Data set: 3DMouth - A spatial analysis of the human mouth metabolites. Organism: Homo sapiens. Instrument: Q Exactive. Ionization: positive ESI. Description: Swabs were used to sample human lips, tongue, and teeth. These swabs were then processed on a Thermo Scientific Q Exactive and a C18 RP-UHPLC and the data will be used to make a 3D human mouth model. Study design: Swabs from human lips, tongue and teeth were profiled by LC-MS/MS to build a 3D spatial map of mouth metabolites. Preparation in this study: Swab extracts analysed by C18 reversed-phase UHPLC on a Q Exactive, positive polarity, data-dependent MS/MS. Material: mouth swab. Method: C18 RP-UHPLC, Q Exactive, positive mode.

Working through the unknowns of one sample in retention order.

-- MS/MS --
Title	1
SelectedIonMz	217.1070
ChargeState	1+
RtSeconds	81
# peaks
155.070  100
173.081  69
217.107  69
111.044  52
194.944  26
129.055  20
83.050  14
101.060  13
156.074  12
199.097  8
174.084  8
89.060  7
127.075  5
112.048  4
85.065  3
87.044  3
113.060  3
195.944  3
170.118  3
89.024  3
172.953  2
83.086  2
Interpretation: Ion formula probably C10H17O5+.
Assigned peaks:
- 83.050 C5H7O+
- 89.060 C4H9O2+
- 101.060 C5H9O2+
- 111.044 C6H7O2+
- 127.075 C7H11O2+
- 129.055 C6H9O3+
- 199.097 C10H15O4+
- 217.107 precursor

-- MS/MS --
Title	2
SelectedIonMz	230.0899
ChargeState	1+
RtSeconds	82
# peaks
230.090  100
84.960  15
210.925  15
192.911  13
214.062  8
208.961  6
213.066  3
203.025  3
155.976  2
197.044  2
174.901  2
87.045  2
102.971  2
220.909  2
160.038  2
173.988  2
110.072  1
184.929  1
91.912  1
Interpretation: Composition C10H13N3NaO2+; not identified further. This ion alone may not settle the call.

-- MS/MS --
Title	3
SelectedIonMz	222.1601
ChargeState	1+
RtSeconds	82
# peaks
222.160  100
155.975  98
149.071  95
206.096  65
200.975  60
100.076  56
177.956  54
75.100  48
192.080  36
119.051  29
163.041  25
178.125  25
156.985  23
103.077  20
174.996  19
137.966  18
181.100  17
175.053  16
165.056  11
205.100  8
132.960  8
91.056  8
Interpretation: C12H20N3O+; most likely C12H19N3O as [M+H]+. No structure assigned. Much of the strong signal is not assigned to this ion.

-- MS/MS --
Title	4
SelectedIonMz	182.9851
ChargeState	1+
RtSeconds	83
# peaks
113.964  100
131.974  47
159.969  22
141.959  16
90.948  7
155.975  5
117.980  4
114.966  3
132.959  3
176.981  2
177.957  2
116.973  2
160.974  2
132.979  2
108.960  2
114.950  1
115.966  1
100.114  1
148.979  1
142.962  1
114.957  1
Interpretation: Likely inorganic or metal-containing ion.

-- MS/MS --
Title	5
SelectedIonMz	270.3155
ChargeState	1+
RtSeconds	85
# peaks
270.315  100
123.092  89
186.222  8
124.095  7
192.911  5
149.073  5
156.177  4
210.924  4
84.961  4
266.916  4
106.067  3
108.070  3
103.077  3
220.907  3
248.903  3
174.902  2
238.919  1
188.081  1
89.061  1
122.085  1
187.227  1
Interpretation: Ion formula probably C18H40N+. This scan alone may not settle the call.

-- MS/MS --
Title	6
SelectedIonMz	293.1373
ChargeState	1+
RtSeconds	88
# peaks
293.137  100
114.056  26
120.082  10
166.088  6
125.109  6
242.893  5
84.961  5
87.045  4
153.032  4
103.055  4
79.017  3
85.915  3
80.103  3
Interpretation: C15H18N4NaO+; most likely C15H18N4O as [M+Na]+. No structure assigned. Likely class: Benzene and substituted derivatives. This ion alone may not settle the call.
Assigned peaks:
- 79.017 C5H3O+
- 103.055 C8H7+
- 120.082 C8H10N+
- 125.109 C7H13N2+
- 153.032 C9H6NaO+
- 293.137 precursor

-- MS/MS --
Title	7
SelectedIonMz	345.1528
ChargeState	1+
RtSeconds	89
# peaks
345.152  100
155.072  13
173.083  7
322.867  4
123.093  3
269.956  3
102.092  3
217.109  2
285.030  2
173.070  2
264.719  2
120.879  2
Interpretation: Ion formula probably C14H26NaO8+. This ion alone may not settle the call.
Assigned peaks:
- 217.109 C10H17O5+
- 345.152 precursor

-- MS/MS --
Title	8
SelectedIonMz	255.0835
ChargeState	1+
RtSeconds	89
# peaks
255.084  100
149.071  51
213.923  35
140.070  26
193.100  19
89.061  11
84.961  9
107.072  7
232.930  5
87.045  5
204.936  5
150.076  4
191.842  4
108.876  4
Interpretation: Ion formula probably C10H16NaO6+. This ion alone may not settle the call.
